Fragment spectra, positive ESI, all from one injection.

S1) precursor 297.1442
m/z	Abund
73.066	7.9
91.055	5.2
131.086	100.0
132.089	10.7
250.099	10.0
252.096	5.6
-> Likely Pethoxamid, CCOCCN(C(=O)CCl)C(=C(C)C)c1ccccc1 (C16H22ClNO2, [M+H]+). The selected precursor is its M+1 isotope peak. RT = 15.5 min

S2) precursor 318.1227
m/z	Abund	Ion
81.071	7.9	C6H9+
93.070	44.7	C7H9+
94.074	7.1
95.086	5.2	C7H11+
131.086	5.7	C10H11+ (piece *C(=C(C)C)c1ccccc1)
135.116	7.3	C10H15+ (C6H7ClNNaO2 lost)
137.096	16.2	C9H13O+ (C7H9ClNNaO lost)
142.159	7.6	C9H20N+ (C7H2ClNaO2 lost)
145.101	15.1	C11H13+ (C5H9ClNNaO2 lost)
188.107	18.0	C12H14NO+ (C4H8ClNaO lost)
193.122	100.0	C12H17O2+ (C4H5ClNNa lost)
194.126	22.9
195.129	7.7
214.123	24.8	C14H16NO+ (C2H6ClNaO lost)
216.138	42.2	C14H18NO+ (C2H4ClNaO lost)
217.142	6.6
260.164	47.2	C16H22NO2+ (piece *CC(=O)N(CCOCC)C(=C(C)C)c1ccccc1)
261.170	6.8
-> Likely Pethoxamid, CCOCCN(C(=O)CCl)C(=C(C)C)c1ccccc1 (C16H22ClNO2, [M+Na]+). This ion alone may not settle the call. RT = 15.6 min

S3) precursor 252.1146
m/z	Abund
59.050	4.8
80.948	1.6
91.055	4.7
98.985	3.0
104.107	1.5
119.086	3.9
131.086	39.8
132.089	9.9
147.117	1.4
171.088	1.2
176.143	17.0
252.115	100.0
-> Small ions: 131.086 C10H11+, 119.086 C9H11+, 91.055 C7H7+. Formula: undetermined. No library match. RT = 15.6 min

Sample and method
Organism listed for the study: Water
Study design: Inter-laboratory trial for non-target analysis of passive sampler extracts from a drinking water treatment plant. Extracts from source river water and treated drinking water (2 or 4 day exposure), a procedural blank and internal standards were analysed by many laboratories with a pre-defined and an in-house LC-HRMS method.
Material: river water passive sampler extract
Method: in-house method, reversed-phase LC-HRMS
Accession: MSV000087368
